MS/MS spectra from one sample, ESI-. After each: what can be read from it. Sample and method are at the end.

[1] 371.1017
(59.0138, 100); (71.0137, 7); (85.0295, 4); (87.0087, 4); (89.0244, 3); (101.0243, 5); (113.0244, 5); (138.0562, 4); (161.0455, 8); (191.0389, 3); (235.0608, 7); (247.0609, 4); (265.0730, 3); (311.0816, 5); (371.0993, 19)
Fragments with one fitting formula: 71.0137 C3H3O2-, 59.0138 C2H3O2-. Ranked ion formulas (unconfirmed): C16H20ClN2O6- (score 0.37, explains 97%). Collision energy 27.5.

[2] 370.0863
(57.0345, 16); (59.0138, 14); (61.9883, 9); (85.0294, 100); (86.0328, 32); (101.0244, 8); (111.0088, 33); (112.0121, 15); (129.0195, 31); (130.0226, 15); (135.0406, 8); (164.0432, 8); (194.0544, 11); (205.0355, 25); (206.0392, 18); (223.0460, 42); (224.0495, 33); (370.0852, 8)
Precursor loses C6H8O6 to 194.0544. Fragments with one fitting formula: 129.0195 C5H5O4-, 111.0088 C5H3O3-, 101.0244 C4H5O3-, 85.0294 C4H5O2-, 59.0138 C2H3O2-, 57.0345 C3H5O-. Collision energy 27.5.

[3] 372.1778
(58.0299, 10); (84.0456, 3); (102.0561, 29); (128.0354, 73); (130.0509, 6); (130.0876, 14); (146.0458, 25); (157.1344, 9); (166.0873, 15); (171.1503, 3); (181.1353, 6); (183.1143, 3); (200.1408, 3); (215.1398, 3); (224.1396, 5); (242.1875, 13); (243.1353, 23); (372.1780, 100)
Best ion formula, uncertain: C16H26N3O7-. Confidence 0.84. Collision energy 27.5.
Assigned peaks: 58.0299: C2H4NO-; 102.0561: C4H8NO2-; 128.0354: C5H6NO3-; 130.0509: C5H8NO3-; 130.0876: C6H12NO2-; 146.0458: C5H8NO4-; 157.1344: C8H17N2O-; 166.0873: C9H12NO2-; 171.1503: C9H19N2O-; 181.1353: C10H17N2O- (C6H9NO6 lost); 200.1408: C9H18N3O2- (C7H8O5 lost); 215.1398: C10H19N2O3- (C6H7NO4 lost); 242.1875: C12H24N3O2- (C4H2O5 lost); 243.1353: C11H19N2O4- (C5H7NO3 lost); 372.1780: precursor

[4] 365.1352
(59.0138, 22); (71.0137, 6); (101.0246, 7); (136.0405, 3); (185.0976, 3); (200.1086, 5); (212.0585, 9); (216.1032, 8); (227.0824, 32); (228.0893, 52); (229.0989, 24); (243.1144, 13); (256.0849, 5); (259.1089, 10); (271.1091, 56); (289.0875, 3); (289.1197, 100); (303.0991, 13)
Best ion formula, uncertain: C17H21N2O7-. Confidence 0.71. Collision energy 27.5.
Assigned peaks: 59.0138: C2H3O2-; 71.0137: C3H3O2-; 101.0246: C4H5O3-; 200.1086: C13H14NO- (C4H7NO6 lost); 216.1032: C13H14NO2- (C4H7NO5 lost); 227.0824: C13H11N2O2- (C4H10O5 lost); 229.0989: C13H13N2O2- (C4H8O5 lost); 243.1144: C14H15N2O2- (C3H6O5 lost); 259.1089: C14H15N2O3- (C3H6O4 lost); 271.1091: C15H15N2O3- (C2H6O4 lost); 289.1197: C15H17N2O4- (C2H4O3 lost); 303.0991: C15H15N2O5- (C2H6O2 lost)

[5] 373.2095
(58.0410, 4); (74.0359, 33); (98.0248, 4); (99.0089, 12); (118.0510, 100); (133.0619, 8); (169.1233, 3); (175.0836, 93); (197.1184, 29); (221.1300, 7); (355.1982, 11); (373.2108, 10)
Ranked ion formulas (unconfirmed): C16H29N4O6- (score 0.88, explains 100%). The first would be C16H30N4O6 as [M-H]-. Assuming C16H29N4O6-: main product ions: 355.1982 C16H27N4O5-, 221.1300 C12H17N2O2-, 197.1184 C11H17O3-, 175.0836 C5H11N4O3-, 133.0619 C4H9N2O3-, 118.0510 C4H8NO3-, 99.0089 C4H3O3-, 98.0248 C4H4NO2-. Collision energy 27.5.

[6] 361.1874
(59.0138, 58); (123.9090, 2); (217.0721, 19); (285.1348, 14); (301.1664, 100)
Precursor loses C2H4O2 to 301.1664. Ranked ion formulas (unconfirmed): C17H29O8- (score 0.61, explains 95%). Assuming C17H29O8-: fragments: 301.1664 C15H25O6-, 285.1348 C14H21O6-, 217.0721 C9H13O6-, 59.0138 C2H3O2-. Collision energy 27.5.

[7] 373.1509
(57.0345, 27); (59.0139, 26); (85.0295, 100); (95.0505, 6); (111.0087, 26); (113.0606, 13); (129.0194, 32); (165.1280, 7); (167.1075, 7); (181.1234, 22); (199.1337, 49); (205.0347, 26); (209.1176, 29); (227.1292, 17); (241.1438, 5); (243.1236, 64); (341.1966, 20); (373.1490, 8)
Best ion formula, uncertain: C17H25O9-. Confidence 0.84. Collision energy 27.5.
Assigned peaks: 57.0345: C3H5O-; 59.0139: C2H3O2-; 85.0295: C4H5O2-; 95.0505: C6H7O-; 111.0087: C5H3O3-; 113.0606: C6H9O2-; 129.0194: C5H5O4-; 165.1280: C11H17O-; 167.1075: C10H15O2-; 181.1234: C11H17O2- (C6H8O7 lost); 199.1337: C11H19O3- (C6H6O6 lost); 227.1292: C12H19O4- (C5H6O5 lost); 243.1236: C12H19O5- (C5H6O4 lost); 373.1490: precursor

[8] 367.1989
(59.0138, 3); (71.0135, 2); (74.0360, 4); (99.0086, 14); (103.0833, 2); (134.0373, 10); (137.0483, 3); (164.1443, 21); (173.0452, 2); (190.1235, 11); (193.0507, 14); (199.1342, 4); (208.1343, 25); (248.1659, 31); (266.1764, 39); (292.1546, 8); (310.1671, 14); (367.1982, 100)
Fragments with one fitting formula: 164.1443 C11H18N-, 99.0086 C4H3O3-, 59.0138 C2H3O2-. Ranked ion formulas (unconfirmed): C17H27N4O5- (score 0.40, explains 91%). Collision energy 27.5.

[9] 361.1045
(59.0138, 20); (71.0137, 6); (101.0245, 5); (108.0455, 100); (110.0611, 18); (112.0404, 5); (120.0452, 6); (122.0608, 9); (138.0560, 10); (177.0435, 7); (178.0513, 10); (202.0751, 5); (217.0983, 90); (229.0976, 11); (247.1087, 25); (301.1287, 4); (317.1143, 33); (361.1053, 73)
Precursor loses CO2 to 317.1143. Ranked ion formulas (unconfirmed): C17H17N2O7- (score 0.52, explains 90%). The first would be C17H18N2O7 as [M-H]-. Assuming C17H17N2O7-: peaks explained: 317.1143 C16H17N2O5-, 247.1087 C13H15N2O3-, 217.0983 C12H13N2O2-, 178.0513 C9H8NO3-, 138.0560 C7H8NO2-, 122.0608 C7H8NO-, 120.0452 C7H6NO-, 112.0404 C5H6NO2-, 110.0611 C6H8NO-, 108.0455 C6H6NO-, 101.0245 C4H5O3-, 71.0137 C3H3O2-, 59.0138 C2H3O2-. Collision energy 27.5.

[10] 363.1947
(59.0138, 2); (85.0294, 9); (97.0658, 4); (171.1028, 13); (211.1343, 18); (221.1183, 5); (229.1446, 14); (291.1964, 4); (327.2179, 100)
Precursor loses HCl to 327.2179. Fragments with one fitting formula: 171.1028 C9H15O3-, 85.0294 C4H5O2-. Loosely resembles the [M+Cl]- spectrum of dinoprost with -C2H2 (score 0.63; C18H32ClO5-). Collision energy 27.5.

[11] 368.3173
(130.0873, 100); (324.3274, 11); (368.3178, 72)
Tentatively Leu-C16:0, CCCCCCCCCCCCCCCC(=O)NC(CC(C)C)C(=O)O or a related isomer (C22H43NO3, [M-H]-). Class: Carboxylic acids and derivatives. Confidence 0.63. Collision energy 27.5.
Chance of each structure for C22H43NO3 [M-H]-: Leu-C16:0, CCCCCCCCCCCCCCCC(=O)NC(CC(C)C)C(=O)O, p=42%; N-Palmitoyl isoleucine, CCCCCCCCCCCCCCCC(=O)NC(C(=O)O)C(C)CC, p=18%; 6-(hexadecanoylamino)hexanoic acid, CCCCCCCCCCCCCCCC(=O)NCCCCCC(=O)O, p=5%; none of these, p=35%
Assigned peaks: 130.0873: C6H12NO2-; 324.3274: C21H42NO- (CO2 lost); 368.3178: precursor

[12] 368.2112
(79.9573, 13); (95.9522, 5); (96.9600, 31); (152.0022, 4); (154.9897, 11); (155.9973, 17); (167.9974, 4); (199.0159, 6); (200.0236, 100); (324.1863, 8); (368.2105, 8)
Best ion formula, uncertain: C16H34NO6S-. Confidence 0.61. Collision energy 27.5.
Chance of each structure for C16H35NO6S [M-H]-: CCCCCCCCCCCC[N+]([O-])(CCO)CCOS(=O)(=O)O (in silico), p=6%; CCCCCCCCCCCC[N+](CCO)(CCO)OS(=O)(=O)[O-] (in silico), p=4%; none of these, p=90%
Assigned peaks: 96.9600: HO4S-; 152.0022: C3H6NO4S-; 155.9973: C2H6NO5S-; 200.0236: C4H10NO6S- (C12H24 lost); 324.1863: C14H30NO5S- (C2H4O lost); 368.2105: precursor

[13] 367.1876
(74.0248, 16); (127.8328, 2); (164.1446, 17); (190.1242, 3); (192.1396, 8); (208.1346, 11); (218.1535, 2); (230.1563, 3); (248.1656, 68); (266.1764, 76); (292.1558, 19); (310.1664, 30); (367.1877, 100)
Precursor loses C2H5NO2 to 292.1558. Ranked ion formulas (unconfirmed): C18H27N2O6- (score 0.89, explains 93%). The first would be C18H28N2O6 as [M-H]-. Assuming C18H27N2O6-: main product ions: 310.1664 C16H24NO5-, 292.1558 C16H22NO4-, 266.1764 C15H24NO3-, 248.1656 C15H22NO2-, 230.1563 C15H20NO-, 208.1346 C12H18NO2-, 192.1396 C12H18NO-, 164.1446 C11H18N-, 74.0248 C2H4NO2-. Collision energy 27.5.

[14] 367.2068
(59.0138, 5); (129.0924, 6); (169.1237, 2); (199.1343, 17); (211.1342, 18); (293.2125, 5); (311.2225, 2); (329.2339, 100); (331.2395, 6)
Fragments with one fitting formula: 129.0924 C7H13O2-, 59.0138 C2H3O2-. Collision energy 27.5.

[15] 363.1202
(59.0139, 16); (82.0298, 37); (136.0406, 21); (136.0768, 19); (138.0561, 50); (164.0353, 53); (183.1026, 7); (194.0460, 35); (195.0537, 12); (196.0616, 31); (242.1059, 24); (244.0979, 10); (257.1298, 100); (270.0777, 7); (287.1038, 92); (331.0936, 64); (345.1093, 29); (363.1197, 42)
Ion C17H19N2O7-, likely [M-H]- of C17H20N2O7; structure open. Confidence 0.88. Collision energy 27.5.
Assigned peaks: 59.0139: C2H3O2-; 82.0298: C4H4NO-; 136.0406: C7H6NO2-; 136.0768: C8H10NO-; 138.0561: C7H8NO2-; 164.0353: C8H6NO3- (C9H13NO4 lost); 183.1026: C10H15O3- (C7H4N2O4 lost); 194.0460: C9H8NO4- (C8H11NO3 lost); 195.0537: C9H9NO4-•; 196.0616: C9H10NO4- (C8H9NO3 lost); 242.1059: C14H14N2O2-•; 244.0979: C14H14NO3- (C3H5NO4 lost); 257.1298: C15H17N2O2- (C2H2O5 lost); 270.0777: C15H12NO4- (C2H7NO3 lost); 287.1038: C15H15N2O4- (C2H4O3 lost); 331.0936: C16H15N2O6- (CH4O lost); 345.1093: C17H17N2O6- (H2O lost); 363.1197: precursor

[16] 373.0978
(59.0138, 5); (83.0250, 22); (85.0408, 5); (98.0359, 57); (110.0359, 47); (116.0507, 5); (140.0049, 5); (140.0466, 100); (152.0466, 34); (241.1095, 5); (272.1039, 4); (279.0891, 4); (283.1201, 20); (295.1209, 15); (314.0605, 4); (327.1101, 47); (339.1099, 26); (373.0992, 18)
Ion C17H17N4O4S-, likely [M-H]- of C17H18N4O4S; structure open. Confidence 0.80. Collision energy 27.5.
Chance of each structure for C17H18N4O4S [M-H]-: CCc1ccc2c(c1)C1(SC(NC(C)=O)=NN1C(C)=O)C(=O)N2C(C)=O, p=38%; none of these, p=62%
Assigned peaks: 59.0138: C2H3O2-; 83.0250: C3H3N2O-; 85.0408: C3H5N2O-; 98.0359: C3H4N3O-; 110.0359: C4H4N3O-; 116.0507: C8H6N-; 140.0466: C5H6N3O2-; 152.0466: C6H6N3O2-; 241.1095: C13H13N4O- (C4H4O3S lost); 272.1039: C14H14N3O3- (C3H3NOS lost); 283.1201: C15H15N4O2- (C2H2O2S lost); 295.1209: C16H15N4O2- (CH2O2S lost); 327.1101: C16H15N4O4- (CH2S lost); 339.1099: C17H15N4O4- (H2S lost); 373.0992: precursor

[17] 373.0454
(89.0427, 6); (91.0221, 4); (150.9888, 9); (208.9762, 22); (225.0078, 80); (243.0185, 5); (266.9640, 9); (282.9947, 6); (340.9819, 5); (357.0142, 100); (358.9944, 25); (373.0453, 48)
Ranked ion formulas (unconfirmed): C12H13N4O8S- (score 0.29, explains 72%); C15H18ClN2O3S2- (score 0.13, explains 72%). Collision energy 27.5.

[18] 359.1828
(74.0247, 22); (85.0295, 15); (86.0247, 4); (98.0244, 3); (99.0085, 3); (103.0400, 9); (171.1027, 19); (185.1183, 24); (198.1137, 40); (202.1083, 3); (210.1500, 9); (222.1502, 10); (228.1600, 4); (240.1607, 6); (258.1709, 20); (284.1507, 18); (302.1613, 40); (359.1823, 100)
Precursor loses C2H5NO2 to 284.1507. Fragments with one fitting formula: 171.1027 C9H15O3-, 103.0400 C4H7O3-, 99.0085 C4H3O3-, 98.0244 C4H4NO2-, 86.0247 C3H4NO2-, 85.0295 C4H5O2-, 74.0247 C2H4NO2-. Often a marker: 74.0247 (glycinate); isomers are possible. Ranked ion formulas (unconfirmed): C16H27N2O7- (score 0.46, explains 97%). Collision energy 27.5.

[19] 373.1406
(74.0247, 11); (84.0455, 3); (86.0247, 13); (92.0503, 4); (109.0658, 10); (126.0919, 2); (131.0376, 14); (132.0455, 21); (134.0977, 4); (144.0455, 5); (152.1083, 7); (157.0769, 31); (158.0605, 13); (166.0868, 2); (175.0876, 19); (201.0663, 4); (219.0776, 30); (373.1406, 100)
Fragments with one fitting formula: 157.0769 C10H9N2-, 152.1083 C9H14NO-, 134.0977 C9H12N-, 109.0658 C7H9O-, 92.0503 C6H6N-, 86.0247 C3H4NO2-, 84.0455 C4H6NO-, 74.0247 C2H4NO2-. Often a marker: 74.0247 (glycinate); isomers are possible. Collision energy 27.5.

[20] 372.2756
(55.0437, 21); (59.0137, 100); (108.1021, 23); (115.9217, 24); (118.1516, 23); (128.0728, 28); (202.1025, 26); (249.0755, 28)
Best ion formula, uncertain: C20H38NO5-. Confidence 0.83. Collision energy 27.5.
Assigned peaks: 59.0137: C2H3O2-; 128.0728: C6H10NO2-

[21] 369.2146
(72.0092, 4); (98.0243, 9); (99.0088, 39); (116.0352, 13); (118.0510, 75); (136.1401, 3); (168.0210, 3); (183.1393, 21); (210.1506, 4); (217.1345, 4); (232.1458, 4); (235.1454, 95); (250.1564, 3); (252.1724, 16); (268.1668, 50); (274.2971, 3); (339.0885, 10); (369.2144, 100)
Fragments with one fitting formula: 118.0510 C4H8NO3-, 116.0352 C4H6NO3-, 99.0088 C4H3O3-, 98.0243 C4H4NO2-. Ranked ion formulas (unconfirmed): C17H29N4O5- (score 0.46, explains 84%). Collision energy 27.5.

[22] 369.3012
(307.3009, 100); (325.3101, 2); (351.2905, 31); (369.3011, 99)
[M-H]- of C22H42O4; probably Docosanedioate, O=C(O)CCCCCCCCCCCCCCCCCCCCC(=O)O or a near isomer. Confidence 0.75. Collision energy 27.5.
Chance of each structure for C22H42O4 [M-H]-: Docosanedioate, O=C(O)CCCCCCCCCCCCCCCCCCCCC(=O)O, p=75%; none of these, p=25%
Assigned peaks: 307.3009: C21H39O- (CH2O3 lost); 351.2905: C22H39O3- (H2O lost); 369.3011: precursor

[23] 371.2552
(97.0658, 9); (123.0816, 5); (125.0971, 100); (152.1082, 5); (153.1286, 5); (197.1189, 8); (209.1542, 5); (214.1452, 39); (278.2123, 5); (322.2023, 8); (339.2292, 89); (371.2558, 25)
Ion C19H35N2O5-, likely [M-H]- of C19H36N2O5; structure open. Confidence 0.89. Collision energy 27.5.
Assigned peaks: 97.0658: C6H9O-; 123.0816: C8H11O-; 125.0971: C8H13O-; 152.1082: C9H14NO-; 153.1286: C10H17O-; 197.1189: C11H17O3- (C8H18N2O2 lost); 209.1542: C13H21O2- (C6H14N2O3 lost); 214.1452: C11H20NO3- (C8H15NO2 lost); 278.2123: C17H28NO2- (C2H7NO3 lost); 322.2023: C18H28NO4- (CH7NO lost); 339.2292: C18H31N2O4- (CH4O lost); 371.2558: precursor

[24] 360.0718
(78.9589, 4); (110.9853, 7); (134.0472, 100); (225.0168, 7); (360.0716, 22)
[M-H]- of C11H16N5O7P, probably COP(=O)(O)OCC1OC(n2cnc3c(N)ncnc32)C(O)C1O. Confidence 0.72. Collision energy 27.5.
Chance of each structure for C11H16N5O7P [M-H]-: COP(=O)(O)OCC1OC(n2cnc3c(N)ncnc32)C(O)C1O, p=72%; COP(=O)(O)OC1C(CO)OC(n2cnc3c(N)ncnc32)C1O, p=3%; none of these, p=25%
Assigned peaks: 78.9589: O3P- metaphosphate; 110.9853: CH4O4P-; 134.0472: C5H4N5- deprotonated adenine; 225.0168: C6H10O7P- (C5H5N5 lost); 360.0716: precursor

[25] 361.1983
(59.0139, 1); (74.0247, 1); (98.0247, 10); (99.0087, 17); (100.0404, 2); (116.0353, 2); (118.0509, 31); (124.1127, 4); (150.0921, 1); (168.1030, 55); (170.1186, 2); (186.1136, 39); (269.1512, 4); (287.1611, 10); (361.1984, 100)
Ranked ion formulas (unconfirmed): C16H29N2O7- (score 0.77, explains 89%). Assuming C16H29N2O7-: assigned ions: 287.1611 C13H23N2O5-, 269.1512 C13H21N2O4-, 186.1136 C9H16NO3-, 168.1030 C9H14NO2-, 124.1127 C8H14N-, 118.0509 C4H8NO3-, 99.0087 C4H3O3-, 98.0247 C4H4NO2-. Collision energy 27.5.

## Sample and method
Species named by the depositors: Astragalus membranaceus
Instrument: Q Exactive
Study: Reference metabolome of Astragalus membranaceus, several tissues, redundant spectra removed
